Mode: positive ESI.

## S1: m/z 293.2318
{"MZ": [99.079,101.089,117.090,117.123,118.093,123.116,130.074,135.097,159.142,175.134,177.146,230.109,252.091,293.230], "abundance": [7,8,100,7,6,6,7,14,6,15,7,6,6,32], "label": ["","","C6H13O2+","","","C9H15+","","","","","","","","precursor"]}
Call: Likely formula C15H32O5 ([M+H]+, ion C15H33O5+). This scan alone may not settle the call. It comes off at 4.6 min.
Structure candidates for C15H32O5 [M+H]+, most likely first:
- 0.13 CC(O)COC(C)COC(C)COC(C)COC(C)C
- 0.03 CC(C)OC(C)COC(C)COC(C)COC(C)CO
- 0.84 not listed

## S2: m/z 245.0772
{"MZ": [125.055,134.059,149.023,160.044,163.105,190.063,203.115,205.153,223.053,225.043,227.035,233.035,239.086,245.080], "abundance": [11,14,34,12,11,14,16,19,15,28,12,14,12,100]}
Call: Tentative composition C12H14NaO4+. This scan alone may not settle the call. Much of the strong signal is not assigned to this ion. It comes off at 5.1 min.

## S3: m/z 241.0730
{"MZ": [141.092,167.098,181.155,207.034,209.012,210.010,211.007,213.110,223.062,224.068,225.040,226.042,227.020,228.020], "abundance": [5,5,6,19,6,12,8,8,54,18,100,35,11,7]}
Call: Reads as siloxane background ion. It comes off at 4.8 min.

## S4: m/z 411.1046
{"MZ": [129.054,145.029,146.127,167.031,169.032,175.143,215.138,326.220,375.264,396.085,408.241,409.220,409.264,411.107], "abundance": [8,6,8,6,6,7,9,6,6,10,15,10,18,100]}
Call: Tentative composition C20H20NaO8+. It comes off at 5.3 min.

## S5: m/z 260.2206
{"MZ": [88.075,91.051,95.079,106.086,107.095,137.093,162.008,183.086,199.173,202.106,227.036,230.049,242.204,260.222], "abundance": [29,10,6,93,8,6,7,8,43,18,8,7,10,100], "label": ["C4H10NO+","","","C4H12NO2+","","","","","","","","","","precursor"]}
Call: Likely formula C14H29NO3 ([M+H]+, ion C14H30NO3+). Likely class: Fatty Acyls. It comes off at 4.9 min.
Structure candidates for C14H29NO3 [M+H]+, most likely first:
- 0.44 N,N-bis(2-hydroxyethyl)decanamide, CCCCCCCCCC(=O)N(CCO)CCO
- 0.56 not listed

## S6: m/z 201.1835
{"MZ": [81.068,85.099,91.052,95.085,99.079,109.100,165.161,175.036,177.981,180.095,183.173,184.176,187.096,201.186], "abundance": [26,5,7,11,30,15,8,5,5,5,100,14,4,14], "label": ["","","","C7H11+","","C8H13+","","","","","C12H23O+","","","precursor"]}
Call: Likely formula C12H24O2 ([M+H]+, ion C12H25O2+). It comes off at 5.1 min.

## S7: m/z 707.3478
{"MZ": [131.087,133.097,135.077,193.121,211.132,223.131,285.169,286.173,291.194,347.225,365.233,366.233,527.280,689.349], "abundance": [12,12,10,33,40,12,98,17,78,9,100,28,23,10], "label": ["","","","C12H17O2+","C12H19O3+","C13H19O3+","C15H25O5+","","C18H27O3+","","C21H33O5+","","C27H43O10+",""]}
Call: Tentative composition C33H55O16+. It comes off at 4.6 min.

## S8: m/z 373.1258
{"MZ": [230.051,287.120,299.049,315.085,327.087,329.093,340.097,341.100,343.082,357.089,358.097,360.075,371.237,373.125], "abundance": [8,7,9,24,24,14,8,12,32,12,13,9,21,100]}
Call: Tentative composition C20H21O7+. It comes off at 5.0 min.

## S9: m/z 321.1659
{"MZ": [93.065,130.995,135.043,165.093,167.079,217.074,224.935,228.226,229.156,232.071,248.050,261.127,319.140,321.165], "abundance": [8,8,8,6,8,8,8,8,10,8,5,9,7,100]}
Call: Tentative composition C16H26NaO5+. Another ion of the same compound would help confirm this. It comes off at 4.6 min.

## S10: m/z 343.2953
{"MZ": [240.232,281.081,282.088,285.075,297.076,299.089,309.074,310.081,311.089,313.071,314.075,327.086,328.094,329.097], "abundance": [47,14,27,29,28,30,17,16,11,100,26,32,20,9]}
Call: The ion is C19H39N2O3+. It comes off at 5.2 min.

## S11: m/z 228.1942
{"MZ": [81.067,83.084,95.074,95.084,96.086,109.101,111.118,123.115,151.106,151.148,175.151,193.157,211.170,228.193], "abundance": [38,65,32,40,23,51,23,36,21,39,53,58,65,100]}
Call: Mass differences fit H2O + NH3 to 193.157. Small ions: 151.148 C11H19+, 109.101 C8H13+. It comes off at 4.8 min.

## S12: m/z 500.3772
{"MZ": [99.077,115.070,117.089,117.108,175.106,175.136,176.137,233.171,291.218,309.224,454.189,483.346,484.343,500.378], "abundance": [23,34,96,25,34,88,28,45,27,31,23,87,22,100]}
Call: Tentative composition C24H54NO9+. This scan alone may not settle the call. It comes off at 4.8 min.

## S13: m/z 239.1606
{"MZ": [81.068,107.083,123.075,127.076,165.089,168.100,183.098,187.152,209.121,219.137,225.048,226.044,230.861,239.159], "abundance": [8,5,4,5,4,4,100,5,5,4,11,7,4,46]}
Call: Mass differences fit C4H8 to 183.098. It comes off at 5.0 min.

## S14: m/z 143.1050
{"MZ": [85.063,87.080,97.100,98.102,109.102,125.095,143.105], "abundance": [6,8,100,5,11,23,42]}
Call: Mass differences fit H2O to 125.095, CH2O2 to 97.100. Small ions: 97.100 C7H13+. It comes off at 5.0 min.

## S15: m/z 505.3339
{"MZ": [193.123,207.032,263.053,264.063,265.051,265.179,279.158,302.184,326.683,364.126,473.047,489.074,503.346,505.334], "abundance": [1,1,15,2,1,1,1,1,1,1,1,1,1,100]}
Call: Tentative composition C24H50NaO9+. Another ion of the same compound would help confirm this. It comes off at 4.8 min.

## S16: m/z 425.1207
{"MZ": [174.110,272.077,323.163,377.186,395.007,395.071,396.074,397.054,397.085,410.095,411.097,422.312,423.269,425.119], "abundance": [1,1,1,1,1,32,5,1,2,12,1,1,1,100], "label": ["","","","","","C19H16NaO8+","","","C19H18NaO8+","","","","","precursor"]}
Call: Likely formula C21H22O8 ([M+Na]+, ion C21H22NaO8+). Likely class: Flavonoids. This scan alone may not settle the call. It comes off at 5.2 min.

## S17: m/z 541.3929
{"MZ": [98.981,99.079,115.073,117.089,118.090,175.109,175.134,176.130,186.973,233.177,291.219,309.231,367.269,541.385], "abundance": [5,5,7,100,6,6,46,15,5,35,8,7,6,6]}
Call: The ion is C27H57O10+. This scan alone may not settle the call. Much of the strong signal is not assigned to this ion. It comes off at 5.3 min.

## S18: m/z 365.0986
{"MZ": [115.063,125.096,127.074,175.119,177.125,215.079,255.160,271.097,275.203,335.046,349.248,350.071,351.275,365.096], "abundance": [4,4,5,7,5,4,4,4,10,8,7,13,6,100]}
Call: Likely formula C19H18O6 ([M+Na]+, ion C19H18NaO6+). It comes off at 5.3 min.

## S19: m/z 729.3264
{"MZ": [138.044,226.083,263.101,272.152,315.045,387.141,387.651,437.264,469.173,523.034,567.275,609.256,726.377,729.333], "abundance": [5,5,6,6,5,5,5,5,5,5,11,5,5,100], "label": ["","","","","","","","C26H38NaO4+","","","C27H44NaO11+","C30H41O13+","","precursor"]}
Call: Tentative composition C33H54NaO16+. Another ion of the same compound would help confirm this. It comes off at 4.6 min.

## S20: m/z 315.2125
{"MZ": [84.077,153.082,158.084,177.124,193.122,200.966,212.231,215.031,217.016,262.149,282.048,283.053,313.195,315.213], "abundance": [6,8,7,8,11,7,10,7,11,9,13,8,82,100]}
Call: Unknown. It comes off at 5.0 min.

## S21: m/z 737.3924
{"MZ": [165.049,261.129,471.316,472.326,487.322,489.340,517.333,633.378,651.393,652.387,693.400,694.410,695.391,737.395], "abundance": [7,8,20,8,8,14,14,10,29,17,100,32,8,81], "label": ["C4H9N2O5+","","","","","C27H45N4O4+","","","C40H51N4O4+","","C42H53N4O5+","","","precursor"]}
Call: Tentative composition C43H53N4O7+. It comes off at 4.7 min.

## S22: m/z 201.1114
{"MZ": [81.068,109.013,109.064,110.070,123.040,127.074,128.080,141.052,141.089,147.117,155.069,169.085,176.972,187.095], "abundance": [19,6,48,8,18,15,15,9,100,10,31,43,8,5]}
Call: The ion is C10H17O4+. This scan alone may not settle the call. Much of the strong signal is not assigned to this ion. It comes off at 4.6 min.

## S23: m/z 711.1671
{"MZ": [315.089,345.094,345.142,346.097,347.157,365.105,365.252,366.100,367.079,368.076,395.109,396.115,409.184,553.297], "abundance": [10,13,10,10,11,47,10,13,100,15,19,15,11,12], "label": ["C10H19O11+","","C21H22NaO3+","","","","","","","","","","",""]}
Call: Likely formula C18H16O7 ([2M+Na]+, ion C36H32NaO14+). Another ion of the same compound would help confirm this. It comes off at 4.9 min.

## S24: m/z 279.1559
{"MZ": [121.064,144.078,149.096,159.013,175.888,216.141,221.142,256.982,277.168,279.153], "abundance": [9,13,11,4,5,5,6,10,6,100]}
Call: Tentative composition C14H24NaO4+. Another ion of the same compound would help confirm this. It comes off at 5.0 min.

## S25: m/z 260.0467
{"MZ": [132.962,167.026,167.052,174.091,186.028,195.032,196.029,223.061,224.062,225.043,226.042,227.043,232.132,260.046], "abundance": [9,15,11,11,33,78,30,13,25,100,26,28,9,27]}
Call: Tentative composition C12H10N3O2S+. This scan alone may not settle the call. Much of the strong signal is not assigned to this ion. It comes off at 4.8 min.

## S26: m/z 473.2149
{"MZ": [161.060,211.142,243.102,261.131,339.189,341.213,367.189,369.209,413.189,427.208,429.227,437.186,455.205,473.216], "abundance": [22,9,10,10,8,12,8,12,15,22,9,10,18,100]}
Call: Tentative composition C26H33O8+. This scan alone may not settle the call. It comes off at 4.6 min.

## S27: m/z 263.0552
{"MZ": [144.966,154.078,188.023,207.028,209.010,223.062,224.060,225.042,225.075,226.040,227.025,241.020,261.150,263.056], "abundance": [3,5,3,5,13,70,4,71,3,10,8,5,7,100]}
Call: Reads as siloxane background ion. It comes off at 4.8 min.

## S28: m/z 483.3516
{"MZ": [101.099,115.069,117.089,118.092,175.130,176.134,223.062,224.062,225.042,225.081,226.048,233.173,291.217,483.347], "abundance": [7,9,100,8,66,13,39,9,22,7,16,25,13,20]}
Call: The ion is C24H51O9+. Much of the strong signal is not assigned to this ion. It comes off at 4.8 min.

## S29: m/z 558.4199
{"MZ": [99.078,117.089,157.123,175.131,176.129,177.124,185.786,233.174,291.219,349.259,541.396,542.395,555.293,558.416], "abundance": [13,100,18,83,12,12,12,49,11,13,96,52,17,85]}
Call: Tentative composition C27H60NO10+. It comes off at 5.3 min.

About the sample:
Organism or sample type: Citrus sinensis
Mass spectrometer: maXis 4G
Study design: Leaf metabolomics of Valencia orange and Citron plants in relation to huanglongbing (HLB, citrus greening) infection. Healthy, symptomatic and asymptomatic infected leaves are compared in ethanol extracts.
Sample metadata: extract: ethanol; material: leaf; strain: Valencia orange
Dataset: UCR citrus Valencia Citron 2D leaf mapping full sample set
